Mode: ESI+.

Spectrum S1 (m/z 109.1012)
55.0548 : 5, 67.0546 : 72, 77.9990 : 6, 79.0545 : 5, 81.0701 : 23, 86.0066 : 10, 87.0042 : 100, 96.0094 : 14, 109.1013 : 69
The ion is C8H13+. Observed at 148 s.

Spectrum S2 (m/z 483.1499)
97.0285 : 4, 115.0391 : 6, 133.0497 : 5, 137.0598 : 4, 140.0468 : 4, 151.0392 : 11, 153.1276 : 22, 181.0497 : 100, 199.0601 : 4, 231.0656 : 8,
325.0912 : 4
[M+H]+ of C22H26O12; a weak lead is 4-Hydroxy-2-methoxyphenol 1-O-(6-O-syringoyl)glucoside, COc1cc(O)ccc1OC1OC(COC(=O)c2cc(OC)c(O)c(OC)c2)C(O)C(O)C1O or something close to it. Class: Tannins. (p = 0.51). Observed at 150 s.
Assigned peaks: 97.0285 C5H5O2+; 115.0391 C5H7O3+; 133.0497 C5H9O4+; 137.0598 C8H9O2+; 151.0392 C8H7O3+; 153.1276 C10H17O+; 181.0497 C9H9O4+; 199.0601 C9H11O5+; 231.0656 C13H11O4+; 325.0912 C15H17O8+
Ranked candidates for C22H26O12 [M+H]+: COc1cc(OC2OC(COC(=O)c3cc(OC)c(O)c(OC)c3)C(O)C(O)C2O)ccc1O (13%); 4-Hydroxy-2-methoxyphenol 1-O-(6-O-syringoyl)glucoside, COc1cc(O)ccc1OC1OC(COC(=O)c2cc(OC)c(O)c(OC)c2)C(O)C(O)C1O (7%); other (80%)

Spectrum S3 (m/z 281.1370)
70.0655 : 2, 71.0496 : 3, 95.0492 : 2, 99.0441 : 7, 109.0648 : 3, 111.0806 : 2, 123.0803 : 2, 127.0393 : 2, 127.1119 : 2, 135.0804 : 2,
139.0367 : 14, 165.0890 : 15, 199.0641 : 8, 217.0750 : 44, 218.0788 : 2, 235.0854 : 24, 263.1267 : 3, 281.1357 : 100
Tentative composition C13H22NaO5+. This ion alone may not settle the call. Observed at 142 s.

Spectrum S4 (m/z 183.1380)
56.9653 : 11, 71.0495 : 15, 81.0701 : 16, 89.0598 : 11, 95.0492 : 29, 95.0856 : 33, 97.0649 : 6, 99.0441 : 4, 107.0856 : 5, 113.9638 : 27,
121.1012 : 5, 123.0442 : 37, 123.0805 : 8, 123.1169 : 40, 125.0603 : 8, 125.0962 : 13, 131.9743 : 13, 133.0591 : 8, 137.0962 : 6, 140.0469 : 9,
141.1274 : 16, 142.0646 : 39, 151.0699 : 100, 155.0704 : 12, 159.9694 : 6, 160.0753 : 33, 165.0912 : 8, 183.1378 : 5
Likely formula C11H18O2 ([M+H]+, ion C11H19O2+). Much of the strong signal is not assigned to this ion. Observed at 152 s.

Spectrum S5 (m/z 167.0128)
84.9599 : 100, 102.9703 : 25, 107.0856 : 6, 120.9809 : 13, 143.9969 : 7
Reads as inorganic or metal-containing ion. (p = 0.80). Observed at 146 s.

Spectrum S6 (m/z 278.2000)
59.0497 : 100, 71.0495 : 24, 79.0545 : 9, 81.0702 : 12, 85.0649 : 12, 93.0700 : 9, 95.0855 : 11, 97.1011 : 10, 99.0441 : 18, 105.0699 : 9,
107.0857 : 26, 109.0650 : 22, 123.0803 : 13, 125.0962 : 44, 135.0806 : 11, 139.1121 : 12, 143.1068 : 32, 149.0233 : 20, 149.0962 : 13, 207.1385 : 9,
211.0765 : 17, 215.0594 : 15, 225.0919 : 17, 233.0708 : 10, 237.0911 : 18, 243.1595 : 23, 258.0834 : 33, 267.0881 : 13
By mass alone: 97.1011 C7H13+, 85.0649 C5H9O+, 71.0495 C4H7O+, 59.0497 C3H7O+. No confident formula. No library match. Observed at 147 s.

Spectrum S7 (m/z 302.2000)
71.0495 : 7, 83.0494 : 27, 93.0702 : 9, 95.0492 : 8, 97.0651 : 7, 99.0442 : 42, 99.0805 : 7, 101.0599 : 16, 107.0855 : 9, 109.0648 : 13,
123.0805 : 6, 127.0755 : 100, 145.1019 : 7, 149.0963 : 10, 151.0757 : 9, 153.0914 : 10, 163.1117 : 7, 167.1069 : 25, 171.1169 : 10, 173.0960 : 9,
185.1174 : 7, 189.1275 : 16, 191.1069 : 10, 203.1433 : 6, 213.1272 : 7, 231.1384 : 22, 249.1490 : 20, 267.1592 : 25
By mass alone: 107.0855 C8H11+, 101.0599 C5H9O2+, 99.0442 C5H7O2+, 97.0651 C6H9O+, 93.0702 C7H9+, 83.0494 C5H7O+, 71.0495 C4H7O+. No confident formula. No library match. Observed at 145 s.

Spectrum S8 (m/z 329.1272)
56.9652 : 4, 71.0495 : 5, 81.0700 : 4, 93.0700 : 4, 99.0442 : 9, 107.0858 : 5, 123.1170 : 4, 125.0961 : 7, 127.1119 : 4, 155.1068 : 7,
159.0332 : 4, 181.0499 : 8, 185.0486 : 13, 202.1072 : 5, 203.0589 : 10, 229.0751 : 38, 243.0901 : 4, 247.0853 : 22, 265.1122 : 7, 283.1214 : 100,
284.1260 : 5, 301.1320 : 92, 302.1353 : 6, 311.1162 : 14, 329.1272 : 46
Reads as metal adduct ion. A better scan would help confirm this. (p = 0.77). Observed at 153 s.

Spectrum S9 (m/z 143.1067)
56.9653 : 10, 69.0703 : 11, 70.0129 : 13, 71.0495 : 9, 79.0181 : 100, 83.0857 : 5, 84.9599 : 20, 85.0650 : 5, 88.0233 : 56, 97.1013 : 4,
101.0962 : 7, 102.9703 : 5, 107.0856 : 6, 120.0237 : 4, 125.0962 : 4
Likely formula C8H14O2 ([M+H]+, ion C8H15O2+). Much of the strong signal is not assigned to this ion. Observed at 153 s.

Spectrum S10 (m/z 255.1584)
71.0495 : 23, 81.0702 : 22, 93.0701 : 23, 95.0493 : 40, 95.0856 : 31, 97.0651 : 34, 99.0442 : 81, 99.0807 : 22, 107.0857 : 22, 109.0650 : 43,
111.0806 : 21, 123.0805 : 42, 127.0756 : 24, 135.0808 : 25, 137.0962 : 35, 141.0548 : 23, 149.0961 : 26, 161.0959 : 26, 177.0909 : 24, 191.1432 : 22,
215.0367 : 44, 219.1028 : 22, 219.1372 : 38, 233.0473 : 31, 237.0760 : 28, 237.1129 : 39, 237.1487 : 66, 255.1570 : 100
Neutral losses: H2O to 237.1487, 2 H2O to 219.1372, CH2O2 + H2O to 191.1432. By mass alone: 141.0548 C7H9O3+, 135.0808 C9H11O+, 127.0756 C7H11O2+, 111.0806 C7H11O+, 109.0650 C7H9O+, 107.0857 C8H11+, 99.0807 C6H11O+, 99.0442 C5H7O2+, 97.0651 C6H9O+, 95.0856 C7H11+, 95.0493 C6H7O+, 93.0701 C7H9+, 81.0702 C6H9+, 71.0495 C4H7O+. No confident formula. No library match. Observed at 143 s.

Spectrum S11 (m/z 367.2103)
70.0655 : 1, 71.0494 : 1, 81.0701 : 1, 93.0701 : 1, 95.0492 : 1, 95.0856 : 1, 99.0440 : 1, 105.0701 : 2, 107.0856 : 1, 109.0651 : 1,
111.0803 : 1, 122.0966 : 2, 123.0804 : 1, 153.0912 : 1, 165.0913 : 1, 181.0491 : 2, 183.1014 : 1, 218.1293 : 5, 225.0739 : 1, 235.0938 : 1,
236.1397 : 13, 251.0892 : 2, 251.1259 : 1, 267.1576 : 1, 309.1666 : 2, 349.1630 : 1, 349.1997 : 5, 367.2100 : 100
[M+Na]+ of C18H32O6; a weak lead is delta14-9-PhytoF, CCC(O)C=CC(O)C1CC(O)C(CCCCCCCC(=O)O)O1 or something close to it. (p = 0.55). Observed at 147 s.
Assigned peaks: 71.0494 C4H7O+; 81.0701 C6H9+; 93.0701 C7H9+; 95.0492 C6H7O+; 95.0856 C7H11+; 99.0440 C5H7O2+; 105.0701 C8H9+; 107.0856 C8H11+; 109.0651 C7H9O+; 111.0803 C7H11O+; 153.0912 C9H13O2+; 165.0913 C10H13O2+; 181.0491 C9H9O4+; 183.1014 C10H15O3+; 225.0739 C9H14NaO5+; 235.0938 C11H16NaO4+; 251.0892 C11H16NaO5+; 251.1259 C12H20NaO4+; 267.1576 C13H24NaO4+; 309.1666 C15H26NaO5+ (loss of C3H6O); 349.1997 C18H30NaO5+ (loss of H2O); 367.2100 C18H32NaO6+ (precursor)
Ranked candidates for C18H32O6 [M+Na]+: delta14-9-PhytoF, CCC(O)C=CC(O)C1CC(O)C(CCCCCCCC(=O)O)O1 (14%); delta10-13-PhytoF, CCC1OC(C(O)C=CC(O)CCCCCCCC(=O)O)CC1O (6%); delta14-10-PhytoF, CCC(O)C=CC1OC(C(O)CCCCCCCC(=O)O)CC1O (6%); FA 18:2+4O, CCC(O)C1CC(O)C(C=CC(O)CCCCCCCC(=O)O)O1 (6%); CCC(O)C1CC(O)C(CC=CCC(O)CCCCCC(=O)O)O1 (5%); other (63%)

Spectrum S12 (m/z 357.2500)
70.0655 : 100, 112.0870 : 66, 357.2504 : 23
Formula candidates: C17H33N4O4+ (95% of fragment height). Top candidate: [M+H]+ of C17H32N4O4. Under C17H33N4O4+: assigned ions: 112.0870 C5H10N3+, 70.0655 C4H8N+. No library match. Observed at 143 s.

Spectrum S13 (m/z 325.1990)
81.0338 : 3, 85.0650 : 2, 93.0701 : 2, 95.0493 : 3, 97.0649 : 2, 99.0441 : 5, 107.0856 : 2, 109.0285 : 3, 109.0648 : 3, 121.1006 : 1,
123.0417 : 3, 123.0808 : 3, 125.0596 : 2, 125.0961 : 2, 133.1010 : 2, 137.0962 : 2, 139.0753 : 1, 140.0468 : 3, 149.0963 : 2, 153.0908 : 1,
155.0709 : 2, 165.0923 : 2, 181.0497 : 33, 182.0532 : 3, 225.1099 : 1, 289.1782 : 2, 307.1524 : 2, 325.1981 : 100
By mass alone: 107.0856 C8H11+, 97.0649 C6H9O+, 95.0493 C6H7O+, 93.0701 C7H9+, 81.0338 C5H5O+. No confident formula. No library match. Observed at 150 s.

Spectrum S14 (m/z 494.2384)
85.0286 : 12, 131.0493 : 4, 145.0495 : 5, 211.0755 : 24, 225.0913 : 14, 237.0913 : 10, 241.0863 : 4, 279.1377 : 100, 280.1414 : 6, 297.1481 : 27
Likely formula C25H32O9 ([M+NH4]+, ion C25H36NO9+). Much of the strong signal is not assigned to this ion. Observed at 140 s.

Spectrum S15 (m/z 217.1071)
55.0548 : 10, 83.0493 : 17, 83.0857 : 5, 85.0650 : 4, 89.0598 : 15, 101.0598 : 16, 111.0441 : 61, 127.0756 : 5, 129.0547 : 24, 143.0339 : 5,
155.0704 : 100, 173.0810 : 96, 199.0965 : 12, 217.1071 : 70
[M+H]+ of C10H16O5; best candidate, uncertain: Lactone G (AA-DEG), O=C1CCCCC(=O)OCCOCCO1. (p = 0.62). Observed at 142 s.
Assigned peaks: 55.0548 C4H7+; 83.0493 C5H7O+; 83.0857 C6H11+; 85.0650 C5H9O+; 89.0598 C4H9O2+; 101.0598 C5H9O2+; 111.0441 C6H7O2+; 127.0756 C7H11O2+ (loss of C3H6O3); 129.0547 C6H9O3+ (loss of C4H8O2); 143.0339 C6H7O4+ (loss of C4H10O); 155.0704 C8H11O3+ (loss of C2H6O2); 173.0810 C8H13O4+ (loss of C2H4O); 199.0965 C10H15O4+ (loss of H2O); 217.1071 C10H17O5+ (precursor)
Ranked candidates for C10H16O5 [M+H]+: Lactone G (AA-DEG), O=C1CCCCC(=O)OCCOCCO1 (62%); other (38%)

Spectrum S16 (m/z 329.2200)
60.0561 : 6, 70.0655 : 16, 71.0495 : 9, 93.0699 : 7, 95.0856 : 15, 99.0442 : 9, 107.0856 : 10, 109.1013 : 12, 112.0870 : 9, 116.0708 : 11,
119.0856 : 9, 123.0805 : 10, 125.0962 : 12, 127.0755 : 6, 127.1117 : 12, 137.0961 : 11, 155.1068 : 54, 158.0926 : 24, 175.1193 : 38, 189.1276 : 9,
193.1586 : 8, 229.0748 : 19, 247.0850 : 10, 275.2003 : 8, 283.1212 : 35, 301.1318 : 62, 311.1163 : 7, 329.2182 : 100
Tentative composition C15H29N4O4+. (p = 0.74). Observed at 150 s.
Assigned peaks: 70.0655 C4H8N+; 71.0495 C4H7O+; 93.0699 C7H9+; 95.0856 C7H11+; 99.0442 C5H7O2+; 107.0856 C8H11+; 109.1013 C8H13+; 112.0870 C5H10N3+; 116.0708 C5H10NO2+; 119.0856 C9H11+; 127.0755 C7H11O2+; 127.1117 C8H15O+; 137.0961 C9H13O+; 155.1068 C9H15O2+; 158.0926 C6H12N3O2+; 175.1193 C6H15N4O2+; 189.1276 C13H17O+; 193.1586 C13H21O+; 329.2182 C15H29N4O4+ (precursor)

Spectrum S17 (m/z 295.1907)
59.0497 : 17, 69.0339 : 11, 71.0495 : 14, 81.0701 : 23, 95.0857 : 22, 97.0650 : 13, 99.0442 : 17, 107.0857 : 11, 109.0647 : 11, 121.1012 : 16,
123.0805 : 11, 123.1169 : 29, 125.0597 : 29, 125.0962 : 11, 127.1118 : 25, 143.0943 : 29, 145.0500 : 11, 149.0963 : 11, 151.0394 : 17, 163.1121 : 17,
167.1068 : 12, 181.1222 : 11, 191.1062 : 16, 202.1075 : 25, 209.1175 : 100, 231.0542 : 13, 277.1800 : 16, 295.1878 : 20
Likely formula C17H26O4 ([M+H]+, ion C17H27O4+). (p = 0.85). Observed at 142 s.
Assigned peaks: 59.0497 C3H7O+; 69.0339 C4H5O+; 71.0495 C4H7O+; 81.0701 C6H9+; 95.0857 C7H11+; 97.0650 C6H9O+; 99.0442 C5H7O2+; 107.0857 C8H11+; 109.0647 C7H9O+; 123.1169 C9H15+; 125.0597 C7H9O2+; 127.1118 C8H15O+; 145.0500 C6H9O4+; 149.0963 C10H13O+; 151.0394 C8H7O3+; 163.1121 C11H15O+; 167.1068 C10H15O2+; 181.1222 C11H17O2+; 191.1062 C12H15O2+; 209.1175 C12H17O3+ (loss of C5H10O); 277.1800 C17H25O3+ (loss of H2O); 295.1878 C17H27O4+ (precursor)

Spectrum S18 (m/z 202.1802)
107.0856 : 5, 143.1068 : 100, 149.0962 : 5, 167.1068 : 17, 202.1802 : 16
[M]+ of C11H24NO2, probably Hexanoylcholine, CCCCCC(=O)OCC[N+](C)(C)C. (p = 0.72). Observed at 141 s.
Assigned peaks: 107.0856 C8H11+ (loss of C3H13NO2); 143.1068 C8H15O2+ (loss of C3H9N); 202.1802 C11H24NO2+ (precursor)
Ranked candidates for C11H24NO2 [M]+: Hexanoylcholine, CCCCCC(=O)OCC[N+](C)(C)C (72%); other (28%)

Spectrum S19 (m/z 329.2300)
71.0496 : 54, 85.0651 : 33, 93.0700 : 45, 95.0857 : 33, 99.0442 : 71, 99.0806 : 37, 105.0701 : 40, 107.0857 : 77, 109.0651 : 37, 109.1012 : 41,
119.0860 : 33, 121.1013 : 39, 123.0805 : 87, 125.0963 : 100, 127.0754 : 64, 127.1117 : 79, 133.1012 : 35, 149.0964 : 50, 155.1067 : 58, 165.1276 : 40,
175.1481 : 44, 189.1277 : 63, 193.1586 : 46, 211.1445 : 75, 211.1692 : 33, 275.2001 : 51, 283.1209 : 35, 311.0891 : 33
Likely formula C18H32O5 ([M+H]+, ion C18H33O5+). (p = 0.82). Observed at 145 s.
Assigned peaks: 71.0496 C4H7O+; 85.0651 C5H9O+; 93.0700 C7H9+; 95.0857 C7H11+; 99.0442 C5H7O2+; 99.0806 C6H11O+; 105.0701 C8H9+; 107.0857 C8H11+; 109.0651 C7H9O+; 109.1012 C8H13+; 119.0860 C9H11+; 127.0754 C7H11O2+; 127.1117 C8H15O+; 149.0964 C10H13O+; 155.1067 C9H15O2+; 165.1276 C11H17O+; 175.1481 C13H19+; 193.1586 C13H21O+; 211.1692 C13H23O2+; 275.2001 C18H27O2+ (loss of 3 H2O)

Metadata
Sample origin: Homo sapiens
Instrument: Q Exactive
Material: arm skin
Extract: ethanol-water (9:1)
Method: C18 positive ESI, Q Exactive
Clinical group: healthy
Title: Amerindians UrbanizationGradient
